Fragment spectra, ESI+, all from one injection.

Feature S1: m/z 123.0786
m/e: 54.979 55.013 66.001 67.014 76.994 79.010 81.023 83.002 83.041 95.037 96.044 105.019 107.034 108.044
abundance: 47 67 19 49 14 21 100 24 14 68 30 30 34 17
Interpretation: Ion formula probably C8H11O+. This scan alone may not settle the call. tR 1.8 min.

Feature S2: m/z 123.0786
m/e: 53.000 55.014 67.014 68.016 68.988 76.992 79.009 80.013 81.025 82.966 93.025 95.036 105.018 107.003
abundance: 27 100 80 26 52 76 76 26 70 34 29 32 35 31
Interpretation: Ion formula probably C8H11O+. This scan alone may not settle the call. Some main peaks are unassigned, so the spectrum may be mixed. tR 1.8 min.

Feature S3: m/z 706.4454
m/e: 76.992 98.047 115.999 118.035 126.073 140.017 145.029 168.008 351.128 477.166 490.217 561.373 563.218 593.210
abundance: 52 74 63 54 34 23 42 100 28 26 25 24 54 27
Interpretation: Ion formula probably C39H64NO10+. This scan alone may not settle the call. tR 1.5 min.

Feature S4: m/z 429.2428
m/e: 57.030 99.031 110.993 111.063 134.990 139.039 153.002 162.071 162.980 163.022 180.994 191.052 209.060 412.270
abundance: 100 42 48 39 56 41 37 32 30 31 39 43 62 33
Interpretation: Ion formula probably C22H37O8+. This scan alone may not settle the call. Some main peaks are unassigned, so the spectrum may be mixed. tR 1.8 min.

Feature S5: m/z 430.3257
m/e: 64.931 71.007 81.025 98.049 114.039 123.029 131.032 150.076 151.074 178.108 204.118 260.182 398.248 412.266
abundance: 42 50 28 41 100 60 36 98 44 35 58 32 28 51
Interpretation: Ion formula probably C27H44NO3+. This scan alone may not settle the call. Some main peaks are unassigned, so the spectrum may be mixed. tR 1.7 min.

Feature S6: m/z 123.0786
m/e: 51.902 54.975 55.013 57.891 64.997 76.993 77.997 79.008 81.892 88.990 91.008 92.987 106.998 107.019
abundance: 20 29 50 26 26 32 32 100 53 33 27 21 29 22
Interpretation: Ion formula probably C8H11O+. This scan alone may not settle the call. Some main peaks are unassigned, so the spectrum may be mixed. tR 1.7 min.

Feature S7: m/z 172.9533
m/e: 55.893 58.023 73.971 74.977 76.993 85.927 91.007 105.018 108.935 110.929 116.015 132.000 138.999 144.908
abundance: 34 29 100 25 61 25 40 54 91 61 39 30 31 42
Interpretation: Likely inorganic or metal-containing ion. This scan alone may not settle the call. tR 1.9 min.

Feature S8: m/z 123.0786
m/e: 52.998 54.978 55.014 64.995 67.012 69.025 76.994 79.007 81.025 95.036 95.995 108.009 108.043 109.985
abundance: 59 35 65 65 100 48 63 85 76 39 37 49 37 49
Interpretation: Ion formula probably C8H11O+. This scan alone may not settle the call. Some main peaks are unassigned, so the spectrum may be mixed. tR 1.7 min.

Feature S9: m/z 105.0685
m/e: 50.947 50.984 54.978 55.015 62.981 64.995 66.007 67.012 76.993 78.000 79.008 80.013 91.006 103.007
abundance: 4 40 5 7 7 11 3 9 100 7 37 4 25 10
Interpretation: Ion formula C8H9+; adduct and structure open. This scan alone may not settle the call. Some main peaks are unassigned, so the spectrum may be mixed. tR 1.9 min.

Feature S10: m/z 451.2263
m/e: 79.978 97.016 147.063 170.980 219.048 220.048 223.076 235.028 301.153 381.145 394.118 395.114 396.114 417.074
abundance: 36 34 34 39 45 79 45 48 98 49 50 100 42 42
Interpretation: Ion formula C22H36NaO8+; adduct and structure open. This ion alone may not settle the call. Some main peaks are unassigned, so the spectrum may be mixed. tR 1.8 min.

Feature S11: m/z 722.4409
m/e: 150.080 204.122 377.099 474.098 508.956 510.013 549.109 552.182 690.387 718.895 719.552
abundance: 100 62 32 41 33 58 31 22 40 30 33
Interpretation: Ion formula probably C39H64NO11+. This scan alone may not settle the call. tR 1.5 min.

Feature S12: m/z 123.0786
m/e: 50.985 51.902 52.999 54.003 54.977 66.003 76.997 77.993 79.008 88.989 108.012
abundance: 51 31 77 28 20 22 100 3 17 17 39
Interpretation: Ion formula C8H11O+; adduct and structure open. This scan alone may not settle the call. Some main peaks are unassigned, so the spectrum may be mixed. tR 1.5 min.

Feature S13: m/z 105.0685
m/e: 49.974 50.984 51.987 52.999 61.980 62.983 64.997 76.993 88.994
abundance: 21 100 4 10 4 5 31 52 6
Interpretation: Ion formula C8H9+; adduct and structure open. This scan alone may not settle the call. Some main peaks are unassigned, so the spectrum may be mixed. tR 1.9 min.

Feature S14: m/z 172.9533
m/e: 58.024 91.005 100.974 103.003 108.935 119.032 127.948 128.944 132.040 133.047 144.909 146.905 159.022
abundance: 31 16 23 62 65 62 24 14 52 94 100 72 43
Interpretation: Ion formula probably C7H3Cl2O+. This scan alone may not settle the call. Some main peaks are unassigned, so the spectrum may be mixed. tR 1.9 min.

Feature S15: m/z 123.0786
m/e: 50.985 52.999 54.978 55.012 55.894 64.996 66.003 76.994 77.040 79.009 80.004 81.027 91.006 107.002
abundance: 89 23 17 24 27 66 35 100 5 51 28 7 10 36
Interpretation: Ion formula probably C8H11O+. This scan alone may not settle the call. Some main peaks are unassigned, so the spectrum may be mixed. tR 1.4 min.

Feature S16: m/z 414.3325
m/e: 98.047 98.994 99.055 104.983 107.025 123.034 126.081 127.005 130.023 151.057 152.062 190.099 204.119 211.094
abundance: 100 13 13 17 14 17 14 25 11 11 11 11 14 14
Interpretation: Ion formula probably C27H44NO2+. This scan alone may not settle the call. tR 1.6 min.

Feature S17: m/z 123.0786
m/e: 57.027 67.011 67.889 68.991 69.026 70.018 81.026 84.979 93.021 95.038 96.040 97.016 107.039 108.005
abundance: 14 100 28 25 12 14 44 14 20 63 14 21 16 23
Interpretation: Ion formula probably C8H11O+. This scan alone may not settle the call. tR 1.7 min.

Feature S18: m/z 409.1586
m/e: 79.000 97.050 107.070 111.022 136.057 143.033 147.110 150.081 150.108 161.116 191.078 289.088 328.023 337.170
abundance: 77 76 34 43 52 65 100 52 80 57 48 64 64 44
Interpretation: Ion formula probably C22H26NaO6+. This scan alone may not settle the call. tR 2.0 min.

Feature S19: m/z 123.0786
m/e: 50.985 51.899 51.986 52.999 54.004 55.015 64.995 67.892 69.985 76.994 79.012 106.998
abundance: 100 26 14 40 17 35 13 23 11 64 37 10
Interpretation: Ion formula probably C8H11O+. This scan alone may not settle the call. Some main peaks are unassigned, so the spectrum may be mixed. tR 1.7 min.

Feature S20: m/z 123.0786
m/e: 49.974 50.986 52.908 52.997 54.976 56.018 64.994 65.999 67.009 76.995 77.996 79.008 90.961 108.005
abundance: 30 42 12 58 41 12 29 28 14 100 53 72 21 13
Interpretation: Ion formula probably C8H11O+. This scan alone may not settle the call. Some main peaks are unassigned, so the spectrum may be mixed. tR 1.6 min.

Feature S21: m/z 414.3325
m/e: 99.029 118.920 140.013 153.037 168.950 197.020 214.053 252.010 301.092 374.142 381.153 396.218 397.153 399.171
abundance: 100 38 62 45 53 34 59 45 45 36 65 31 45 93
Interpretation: Ion formula probably C27H44NO2+. This scan alone may not settle the call. tR 1.6 min.

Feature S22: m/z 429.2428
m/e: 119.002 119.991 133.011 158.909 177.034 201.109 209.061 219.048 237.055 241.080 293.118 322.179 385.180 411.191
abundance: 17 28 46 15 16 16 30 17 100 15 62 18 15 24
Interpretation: Ion formula probably C22H37O8+. This scan alone may not settle the call. Some main peaks are unassigned, so the spectrum may be mixed. tR 1.8 min.

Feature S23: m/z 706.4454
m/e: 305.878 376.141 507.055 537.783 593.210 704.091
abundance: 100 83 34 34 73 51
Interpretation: Ion formula probably C39H64NO10+. This scan alone may not settle the call. tR 1.5 min.

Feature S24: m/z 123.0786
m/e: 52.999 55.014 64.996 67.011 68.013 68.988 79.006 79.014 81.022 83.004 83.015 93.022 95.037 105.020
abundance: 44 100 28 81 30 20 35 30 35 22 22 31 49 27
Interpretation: Ion formula probably C8H11O+. This scan alone may not settle the call. Some main peaks are unassigned, so the spectrum may be mixed. tR 1.5 min.

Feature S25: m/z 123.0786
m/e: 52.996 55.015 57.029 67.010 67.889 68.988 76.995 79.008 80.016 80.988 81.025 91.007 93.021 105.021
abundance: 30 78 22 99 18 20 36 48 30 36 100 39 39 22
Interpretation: Ion formula probably C8H11O+. This scan alone may not settle the call. Some main peaks are unassigned, so the spectrum may be mixed. tR 1.7 min.

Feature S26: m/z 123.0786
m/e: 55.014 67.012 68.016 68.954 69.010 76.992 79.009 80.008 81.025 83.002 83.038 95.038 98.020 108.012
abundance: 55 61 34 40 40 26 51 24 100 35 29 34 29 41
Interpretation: Ion formula probably C8H11O+. This scan alone may not settle the call. tR 1.7 min.

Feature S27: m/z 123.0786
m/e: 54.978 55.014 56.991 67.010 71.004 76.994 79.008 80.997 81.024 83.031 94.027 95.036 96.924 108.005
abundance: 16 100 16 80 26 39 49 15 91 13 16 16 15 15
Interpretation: Ion formula probably C8H11O+. This scan alone may not settle the call. Some main peaks are unassigned, so the spectrum may be mixed. tR 1.6 min.

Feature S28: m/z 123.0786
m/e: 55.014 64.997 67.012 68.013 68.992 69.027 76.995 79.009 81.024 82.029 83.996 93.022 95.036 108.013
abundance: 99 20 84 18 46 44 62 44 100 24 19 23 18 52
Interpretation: Ion formula probably C8H11O+. This scan alone may not settle the call. Some main peaks are unassigned, so the spectrum may be mixed. tR 1.4 min.

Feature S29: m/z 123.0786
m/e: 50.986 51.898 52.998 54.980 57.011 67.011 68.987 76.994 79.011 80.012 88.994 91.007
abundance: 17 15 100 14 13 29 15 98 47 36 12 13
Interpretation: Ion formula probably C8H11O+. This scan alone may not settle the call. Some main peaks are unassigned, so the spectrum may be mixed. tR 1.6 min.

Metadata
Organism or sample type: Antarctic bacteria
MS platform: Agilent QTOF
Study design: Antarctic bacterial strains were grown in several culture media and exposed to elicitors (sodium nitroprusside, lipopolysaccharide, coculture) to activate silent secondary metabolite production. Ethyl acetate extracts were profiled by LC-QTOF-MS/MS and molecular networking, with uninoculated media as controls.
Run details: treatment: untreated control; medium: SCA
Title: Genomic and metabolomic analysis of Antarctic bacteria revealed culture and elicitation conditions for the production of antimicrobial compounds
